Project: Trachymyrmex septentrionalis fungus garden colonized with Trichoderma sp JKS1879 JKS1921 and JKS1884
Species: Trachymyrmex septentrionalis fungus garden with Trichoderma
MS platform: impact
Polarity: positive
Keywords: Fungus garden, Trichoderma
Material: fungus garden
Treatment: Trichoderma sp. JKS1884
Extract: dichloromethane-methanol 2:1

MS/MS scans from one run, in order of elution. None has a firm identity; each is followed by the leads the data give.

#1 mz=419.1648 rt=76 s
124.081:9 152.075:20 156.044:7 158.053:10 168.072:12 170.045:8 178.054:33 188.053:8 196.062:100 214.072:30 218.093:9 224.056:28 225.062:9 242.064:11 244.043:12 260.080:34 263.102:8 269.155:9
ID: Unassigned.

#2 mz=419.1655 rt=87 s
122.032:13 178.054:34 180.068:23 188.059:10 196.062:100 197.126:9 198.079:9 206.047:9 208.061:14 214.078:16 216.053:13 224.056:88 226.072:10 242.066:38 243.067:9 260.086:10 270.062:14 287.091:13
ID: Tentative formulas, best first: C17H27N2O10+ (score 0.31, explains 93%).

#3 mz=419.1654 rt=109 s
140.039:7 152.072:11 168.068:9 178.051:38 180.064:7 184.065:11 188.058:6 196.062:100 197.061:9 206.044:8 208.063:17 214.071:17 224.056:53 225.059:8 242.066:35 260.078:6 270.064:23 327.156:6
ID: Tentative formulas, best first: C17H27N2O10+ (score 0.58, explains 97%). Top candidate: [M+H]+ of C17H26N2O10. Under C17H27N2O10+: main product ions: 327.156 C15H23N2O6+, 270.064 C11H12NO7+, 260.078 C10H14NO7+, 242.066 C10H12NO6+, 224.056 C10H10NO5+, 214.071 C9H12NO5+, 208.063 C10H10NO4+, 197.061 C13H9O2+, 196.062 C9H10NO4+, 178.051 C9H8NO3+, 168.068 C8H10NO3+, 152.072 C8H10NO2+.

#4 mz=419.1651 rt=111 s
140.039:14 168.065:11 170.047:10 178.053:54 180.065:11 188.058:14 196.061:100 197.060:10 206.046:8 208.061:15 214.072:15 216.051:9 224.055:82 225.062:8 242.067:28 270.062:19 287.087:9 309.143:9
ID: Tentative formulas, best first: C17H27N2O10+ (score 0.28, explains 92%).

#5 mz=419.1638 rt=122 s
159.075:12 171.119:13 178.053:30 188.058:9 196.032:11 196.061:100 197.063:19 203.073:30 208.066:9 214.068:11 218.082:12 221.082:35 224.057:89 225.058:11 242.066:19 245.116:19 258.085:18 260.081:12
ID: Tentative formulas, best first: C21H27N2O5S+ (score 0.11, explains 93%). Low-mass fragments fit 171.119 C13H15+.

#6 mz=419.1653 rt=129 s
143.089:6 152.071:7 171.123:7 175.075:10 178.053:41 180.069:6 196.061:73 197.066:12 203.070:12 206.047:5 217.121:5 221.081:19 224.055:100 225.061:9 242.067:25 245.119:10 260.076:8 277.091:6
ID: Tentative formulas, best first: C17H27N2O10+ (score 0.29, explains 90%).

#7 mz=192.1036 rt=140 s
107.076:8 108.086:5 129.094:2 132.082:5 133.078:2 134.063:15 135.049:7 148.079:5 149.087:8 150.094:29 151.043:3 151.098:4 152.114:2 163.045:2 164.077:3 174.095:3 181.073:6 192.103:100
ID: Losses from the precursor: H2O to 174.095, C2H2O to 150.094. Low-mass fragments fit 132.082 C9H10N+.

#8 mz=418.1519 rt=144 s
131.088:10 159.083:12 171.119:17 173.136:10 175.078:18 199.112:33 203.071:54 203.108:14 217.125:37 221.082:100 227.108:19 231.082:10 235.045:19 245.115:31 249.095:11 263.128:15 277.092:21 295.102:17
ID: Low-mass fragments fit 171.119 C13H15+.

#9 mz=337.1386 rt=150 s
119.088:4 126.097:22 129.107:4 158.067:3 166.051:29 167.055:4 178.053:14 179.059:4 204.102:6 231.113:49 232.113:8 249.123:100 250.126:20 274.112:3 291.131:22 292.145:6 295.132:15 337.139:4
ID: Likely formula C16H20N2O6 ([M+H]+, ion C16H21N2O6+).

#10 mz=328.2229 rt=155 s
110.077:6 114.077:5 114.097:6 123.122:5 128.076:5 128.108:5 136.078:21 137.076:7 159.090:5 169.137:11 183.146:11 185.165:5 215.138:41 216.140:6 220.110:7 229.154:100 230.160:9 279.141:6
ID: Tentative composition C16H30N3O4+. This scan alone may not settle the call.

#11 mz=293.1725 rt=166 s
100.083:1 100.114:1 103.062:1 110.080:1 123.120:1 130.070:2 139.115:1 145.056:1 164.039:1 186.054:1 189.065:1 199.108:1 202.106:3 219.012:1 228.000:1 275.163:19[C15H24NaO3+ (H2O lost)] 276.168:1 293.173:100[C15H26NaO4+ (precursor)]
ID: Likely formula C15H26O4 ([M+Na]+, ion C15H26NaO4+). This scan alone may not settle the call. Estimated probability 0.72.

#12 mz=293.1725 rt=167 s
95.052:1 102.098:1 107.089:1 125.095:1[C6H14NaO+ (C9H12O3 lost)] 145.054:1 148.077:1 161.058:1[C8H10NaO2+ (C7H16O2 lost)] 164.040:1 170.049:1 182.045:1 189.130:1 202.106:3 213.052:1 226.123:1 235.024:1 275.162:14[C15H24NaO3+ (H2O lost)] 276.167:4 293.171:100[C15H26NaO4+ (precursor)]
ID: Tentative composition C15H26NaO4+. This scan alone may not settle the call. Estimated probability 0.82.

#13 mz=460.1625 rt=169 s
130.054:48 131.087:12[C10H11+] 171.120:19[C10H19S+] 175.077:24[C11H11O2+] 199.112:24[C14H15O+] 201.130:11[C11H21OS+] 203.071:43[C12H11O3+] 215.108:11[C14H15O2+] 217.124:29[C14H17O2+] 221.082:100[C12H13O4+] 222.085:14 227.108:19[C15H15O2+] 231.082:10[C17H11O+] 235.044:14[C12H11O3S+] 245.118:28[C15H17O3+] 249.094:12 277.089:20 295.101:12[C15H19O4S+ (C5H11NO5 lost)]
ID: Tentative composition C20H30NO9S+. Estimated probability 0.51.

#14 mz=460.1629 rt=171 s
130.054:45 131.088:14[C7H15S+] 157.103:11[C12H13+] 159.082:15[C11H11O+] 171.118:17[C13H15+] 175.078:20[C11H11O2+] 199.114:24[C14H15O+] 203.072:47[C12H11O3+] 217.123:27[C14H17O2+] 221.081:100[C12H13O4+] 227.109:14[C15H15O2+] 231.084:15[C14H15OS+] 235.041:21 235.134:12[C14H19O3+] 245.117:35[C15H17O3+] 249.095:11[C14H17O2S+] 277.090:18[C15H17O3S+ (C5H13NO6 lost)] 295.099:17[C18H15O4+ (C2H15NO5S lost)]
ID: Tentative composition C20H30NO9S+. Estimated probability 0.51.

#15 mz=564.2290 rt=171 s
152.059:16[C7H8N2O2+•] 157.104:5 199.113:6[C14H15O+] 201.128:6[C14H17O+] 203.071:11[C12H11O3+] 217.123:14[C14H17O2+] 221.081:79[C12H13O4+] 222.086:12 227.105:5[C10H15N2O4+] 235.133:16[C14H19O3+] 245.118:27[C15H17O3+] 263.129:25 281.140:17 293.175:4 414.175:14[C17H26N4O8+•] 432.185:100[C17H28N4O9+•] 433.185:20 434.193:5
ID: Tentative composition C25H34N5O10+. Estimated probability 0.79.

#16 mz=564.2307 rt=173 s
152.060:19[C7H8N2O2+•] 199.114:5[C14H15O+] 201.125:6[C9H17N2O3+] 203.074:14[C15H9N+•] 217.122:12 221.083:78 222.087:12 235.134:11[C14H19O3+] 245.116:19[C10H17N2O5+] 246.125:5[C13H16N3O2+] 263.128:21 281.138:13[C10H21N2O7+] 293.174:6[C12H25N2O6+] 396.167:4 414.174:9 415.180:5 432.187:100 433.190:17
ID: Tentative composition C25H34N5O10+. Estimated probability 0.79.

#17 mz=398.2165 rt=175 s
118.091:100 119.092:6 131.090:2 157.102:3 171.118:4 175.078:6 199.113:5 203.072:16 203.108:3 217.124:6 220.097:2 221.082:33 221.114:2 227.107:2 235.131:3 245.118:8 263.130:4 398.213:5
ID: Tentative composition C20H32NO7+. Much of the strong signal is not assigned to this ion.

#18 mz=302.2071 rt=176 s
102.096:33 123.121:24 132.106:39 143.122:86 145.051:32[C6H9O4+ (C8H19N3 lost)] 159.064:36 171.090:8 176.082:12 189.126:25[C11H15N3+•] 197.135:8 202.107:100[C9H16NO4+ (C5H12N2 lost)] 203.070:9 216.125:37[C10H18NO4+ (C4H10N2 lost)] 217.127:9 218.125:10 222.087:15 245.157:8 265.108:8
ID: Likely formula C14H27N3O4 ([M+H]+, ion C14H28N3O4+). This scan alone may not settle the call. Estimated probability 0.86.
Candidates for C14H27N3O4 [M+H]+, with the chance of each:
Gly-Ile-Ile, CCC(C)C(NC(=O)C(NC(=O)CN)C(C)CC)C(=O)O (11%)
Gly-Ile-Leu, CCC(C)C(NC(=O)CN)C(=O)NC(CC(C)C)C(=O)O (8%)
Gly-Leu-Leu, CC(C)CC(NC(=O)C(CC(C)C)NC(=O)CN)C(=O)O (7%)
Gly-Leu-Ile, CCC(C)C(NC(=O)C(CC(C)C)NC(=O)CN)C(=O)O (6%)
Ala-Val-Ile, CCC(C)C(NC(=O)C(NC(=O)C(C)N)C(C)C)C(=O)O (4%)
other (64%)

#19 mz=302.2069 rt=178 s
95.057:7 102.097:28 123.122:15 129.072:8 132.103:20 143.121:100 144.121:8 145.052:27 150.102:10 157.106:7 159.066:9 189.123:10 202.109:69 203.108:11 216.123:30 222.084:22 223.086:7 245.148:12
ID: The ion is C14H28N3O4+. This scan alone may not settle the call.

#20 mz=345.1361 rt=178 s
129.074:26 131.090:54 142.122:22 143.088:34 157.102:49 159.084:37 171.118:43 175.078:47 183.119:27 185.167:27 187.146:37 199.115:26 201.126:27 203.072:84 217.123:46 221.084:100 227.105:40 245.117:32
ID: Low-mass fragments fit 171.118 C13H15+, 157.102 C12H13+.

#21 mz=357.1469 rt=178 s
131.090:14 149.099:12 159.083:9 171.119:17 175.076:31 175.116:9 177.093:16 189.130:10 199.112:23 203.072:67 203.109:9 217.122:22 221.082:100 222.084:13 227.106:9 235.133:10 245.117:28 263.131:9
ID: Tentative formulas, best first: C14H27ClN4NaOS+ (score 0.08, explains 100%). Low-mass fragments fit 171.119 C13H15+.

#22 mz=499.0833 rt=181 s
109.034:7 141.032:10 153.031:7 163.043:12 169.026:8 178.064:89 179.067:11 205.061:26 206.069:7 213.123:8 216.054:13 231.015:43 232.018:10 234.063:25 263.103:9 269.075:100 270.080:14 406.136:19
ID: Likely calcium adduct ion: CaC16H24N2O12Na+. Estimated probability 0.50.

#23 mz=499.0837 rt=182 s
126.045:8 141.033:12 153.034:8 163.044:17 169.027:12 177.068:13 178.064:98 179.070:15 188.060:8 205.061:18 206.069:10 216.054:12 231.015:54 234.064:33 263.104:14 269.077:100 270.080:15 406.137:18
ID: Likely calcium adduct ion: CaC16H24N2O12Na+. Estimated probability 0.50.

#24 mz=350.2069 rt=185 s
114.133:14 120.084:9 123.124:15 143.097:9 145.053:13[C9H7NO+•] 157.137:32 159.067:7[C7H11O4+ (C11H17N3 lost)] 175.116:7 184.139:11 202.109:100[C9H16NO4+ (C9H12N2 lost)] 203.114:12 216.124:60[C10H18NO4+ (C8H10N2 lost)] 217.129:10 222.043:11 245.150:11[C11H21N2O4+ (C7H7N lost)] 250.154:10 278.102:9 348.141:12
ID: Likely formula C18H27N3O4 ([M+H]+, ion C18H28N3O4+). This scan alone may not settle the call. Estimated probability 0.77.

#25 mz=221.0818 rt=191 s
105.075:8 115.059:11 116.066:11 119.090:6 128.065:6 129.073:20 131.089:16 144.060:6 145.068:7 147.046:6 147.084:15 149.103:6 159.085:8 175.078:100[C11H11O2+ (CH2O2 lost)] 176.080:17 177.092:7[C11H13O2+ (CO2 lost)] 203.073:21[C12H11O3+ (H2O lost)] 221.082:11[C12H13O4+ (precursor)]
ID: Likely formula C12H12O4 ([M+H]+, ion C12H13O4+). Estimated probability 0.70.
